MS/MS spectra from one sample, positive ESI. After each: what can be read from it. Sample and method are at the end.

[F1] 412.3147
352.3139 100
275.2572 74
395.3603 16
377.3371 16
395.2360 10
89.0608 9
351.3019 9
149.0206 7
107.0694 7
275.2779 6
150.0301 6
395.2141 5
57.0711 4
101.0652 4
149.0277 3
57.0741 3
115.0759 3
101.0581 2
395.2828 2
Fragments with one fitting formula: 107.0694 C4H11O3+, 89.0608 C4H9O2+. It comes off at 3.1 min.

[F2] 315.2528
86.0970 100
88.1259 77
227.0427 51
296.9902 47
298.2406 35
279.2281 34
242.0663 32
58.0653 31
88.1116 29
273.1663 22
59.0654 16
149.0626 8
Fragments with one fitting formula: 88.1116 C5H14N+, 86.0970 C5H12N+, 58.0653 C3H8N+. Possible markers: 86.0970 (leucine or isoleucine immonium). It comes off at 3.1 min.

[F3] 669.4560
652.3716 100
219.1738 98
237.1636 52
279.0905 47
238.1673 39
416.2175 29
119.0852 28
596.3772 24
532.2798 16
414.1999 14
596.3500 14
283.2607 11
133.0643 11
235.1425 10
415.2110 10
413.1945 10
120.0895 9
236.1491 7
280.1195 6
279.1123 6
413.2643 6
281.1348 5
Fragments with one fitting formula: 119.0852 C9H11+. It comes off at 4.1 min.

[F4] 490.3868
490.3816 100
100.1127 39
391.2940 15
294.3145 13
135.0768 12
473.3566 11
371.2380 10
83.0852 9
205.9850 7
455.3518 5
Losses from the precursor: H2O + NH3 to 455.3518. Fragments with one fitting formula: 100.1127 C6H14N+, 83.0852 C6H11+. It comes off at 2.9 min.

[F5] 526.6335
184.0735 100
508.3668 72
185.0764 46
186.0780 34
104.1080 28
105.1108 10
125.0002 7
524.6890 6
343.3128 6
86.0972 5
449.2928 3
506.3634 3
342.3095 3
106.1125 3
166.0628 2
Fragments with one fitting formula: 104.1080 C5H14NO+, 86.0972 C5H12N+. Possible markers: 104.1080 (choline). It comes off at 2.4 min.

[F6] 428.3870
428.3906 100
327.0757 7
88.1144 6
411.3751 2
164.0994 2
Best ion formula, uncertain: C29H50NO+. Another ion of the same compound would help confirm this. It comes off at 5.1 min.

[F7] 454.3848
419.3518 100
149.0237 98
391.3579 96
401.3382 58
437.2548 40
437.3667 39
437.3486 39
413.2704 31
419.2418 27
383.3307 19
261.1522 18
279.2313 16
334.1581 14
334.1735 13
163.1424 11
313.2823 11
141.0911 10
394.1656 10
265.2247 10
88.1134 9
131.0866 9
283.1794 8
Fragments with one fitting formula: 131.0866 C10H11+. It comes off at 2.0 min.

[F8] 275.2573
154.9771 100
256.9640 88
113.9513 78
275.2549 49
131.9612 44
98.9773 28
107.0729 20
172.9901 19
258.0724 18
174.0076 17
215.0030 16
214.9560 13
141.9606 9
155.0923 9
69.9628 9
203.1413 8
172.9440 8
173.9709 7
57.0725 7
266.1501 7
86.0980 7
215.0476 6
Unassigned. It comes off at 2.0 min.

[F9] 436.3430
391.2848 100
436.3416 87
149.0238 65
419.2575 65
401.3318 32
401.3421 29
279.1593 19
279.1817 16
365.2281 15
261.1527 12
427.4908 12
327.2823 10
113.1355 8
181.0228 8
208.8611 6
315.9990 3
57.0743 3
Ion formula C26H46NO4+; adduct and structure open. Likely class: Benzene and substituted derivatives. A better scan would help confirm this. It comes off at 2.9 min.
Assigned peaks: 149.0238 C8H5O3+ | 279.1593 C16H23O4+ | 279.1817 C16H25NO3+• | 391.2848 C24H39O4+ | 401.3318 C26H43NO2+• | 436.3416 C26H46NO4+ (precursor)

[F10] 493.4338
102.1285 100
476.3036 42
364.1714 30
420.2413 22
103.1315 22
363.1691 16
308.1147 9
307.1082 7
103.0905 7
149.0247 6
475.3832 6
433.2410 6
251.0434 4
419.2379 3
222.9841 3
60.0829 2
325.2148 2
Best ion formula, uncertain: C30H57N2O3+. Another ion of the same compound would help confirm this. It comes off at 4.0 min.

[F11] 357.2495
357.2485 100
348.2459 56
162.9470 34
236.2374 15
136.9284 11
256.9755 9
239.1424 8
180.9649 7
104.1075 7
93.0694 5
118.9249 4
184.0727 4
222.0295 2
Fragments with one fitting formula: 104.1075 C5H14NO+, 93.0694 C7H9+. It comes off at 5.1 min.

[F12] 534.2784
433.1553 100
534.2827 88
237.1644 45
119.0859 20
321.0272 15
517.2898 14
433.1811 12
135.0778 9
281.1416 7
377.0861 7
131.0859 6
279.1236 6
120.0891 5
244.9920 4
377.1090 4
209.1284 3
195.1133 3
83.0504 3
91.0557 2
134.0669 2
Fragments with one fitting formula: 131.0859 C10H11+, 119.0859 C9H11+. It comes off at 2.2 min.

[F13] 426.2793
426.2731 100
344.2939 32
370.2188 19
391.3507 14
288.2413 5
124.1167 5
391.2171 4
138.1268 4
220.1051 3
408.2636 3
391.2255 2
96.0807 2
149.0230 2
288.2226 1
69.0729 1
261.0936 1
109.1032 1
Losses from the precursor: C4H8 to 370.2188. Fragments with one fitting formula: 96.0807 C6H10N+. It comes off at 2.8 min.

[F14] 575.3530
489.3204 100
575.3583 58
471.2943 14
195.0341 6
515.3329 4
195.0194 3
Best ion formula, uncertain: C31H52NaO8+. It comes off at 4.7 min.

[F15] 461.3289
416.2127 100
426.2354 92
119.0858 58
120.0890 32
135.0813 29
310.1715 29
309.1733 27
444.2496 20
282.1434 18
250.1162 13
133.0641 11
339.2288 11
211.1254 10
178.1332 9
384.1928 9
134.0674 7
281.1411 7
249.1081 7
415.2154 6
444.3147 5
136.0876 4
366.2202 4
Fragments with one fitting formula: 135.0813 C9H11O+, 119.0858 C9H11+. It comes off at 1.0 min.

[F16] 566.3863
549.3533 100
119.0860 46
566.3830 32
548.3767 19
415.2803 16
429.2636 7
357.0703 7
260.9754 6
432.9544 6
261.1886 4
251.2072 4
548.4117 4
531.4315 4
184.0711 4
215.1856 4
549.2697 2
Losses from the precursor: H2O to 548.3767. Fragments with one fitting formula: 119.0860 C9H11+. It comes off at 3.6 min.

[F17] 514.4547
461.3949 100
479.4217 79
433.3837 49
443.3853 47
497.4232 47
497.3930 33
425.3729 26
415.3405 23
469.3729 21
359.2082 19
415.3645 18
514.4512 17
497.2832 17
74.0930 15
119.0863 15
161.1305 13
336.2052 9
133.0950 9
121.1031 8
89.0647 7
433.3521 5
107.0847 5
Losses from the precursor: H2O + NH3 to 479.4217. Fragments with one fitting formula: 119.0863 C9H11+. It comes off at 1.5 min.

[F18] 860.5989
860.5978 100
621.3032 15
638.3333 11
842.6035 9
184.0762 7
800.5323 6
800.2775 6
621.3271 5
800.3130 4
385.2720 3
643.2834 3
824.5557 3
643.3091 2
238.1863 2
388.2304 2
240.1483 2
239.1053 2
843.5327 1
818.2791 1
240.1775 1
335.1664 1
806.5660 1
Best ion formula, uncertain: C46H87NO11P+. It comes off at 4.7 min.

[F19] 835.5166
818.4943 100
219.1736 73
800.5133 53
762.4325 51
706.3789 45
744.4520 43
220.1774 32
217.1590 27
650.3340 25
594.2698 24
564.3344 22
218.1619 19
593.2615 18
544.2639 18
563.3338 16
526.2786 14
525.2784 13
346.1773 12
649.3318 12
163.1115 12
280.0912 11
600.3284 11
Losses from the precursor: NH3 to 818.4943, C3H9NO2 to 744.4520. It comes off at 4.6 min.

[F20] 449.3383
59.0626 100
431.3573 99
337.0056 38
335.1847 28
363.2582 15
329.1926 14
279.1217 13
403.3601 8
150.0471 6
Best ion formula, uncertain: C29H46NaO2+. Another ion of the same compound would help confirm this. It comes off at 2.5 min.

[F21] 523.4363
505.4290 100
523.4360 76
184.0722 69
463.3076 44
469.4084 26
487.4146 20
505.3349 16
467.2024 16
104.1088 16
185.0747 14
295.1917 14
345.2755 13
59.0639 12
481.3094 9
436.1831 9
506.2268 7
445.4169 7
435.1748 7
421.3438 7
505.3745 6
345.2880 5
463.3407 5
Losses from the precursor: H2O to 505.4290, 2 H2O to 487.4146, 3 H2O to 469.4084. It comes off at 2.3 min.

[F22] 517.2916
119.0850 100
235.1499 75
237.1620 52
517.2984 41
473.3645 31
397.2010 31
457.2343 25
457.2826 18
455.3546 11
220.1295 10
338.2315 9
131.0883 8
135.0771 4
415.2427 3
Fragments with one fitting formula: 119.0850 C9H11+. Candidate ion formulas, none certain: C26H46O8P+ (score 0.35, explains 78%). It comes off at 3.2 min.

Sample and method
Organism: Homo sapiens
This injection: time: visit 4; clinical group: metabolic syndrome; material: plasma
Dataset: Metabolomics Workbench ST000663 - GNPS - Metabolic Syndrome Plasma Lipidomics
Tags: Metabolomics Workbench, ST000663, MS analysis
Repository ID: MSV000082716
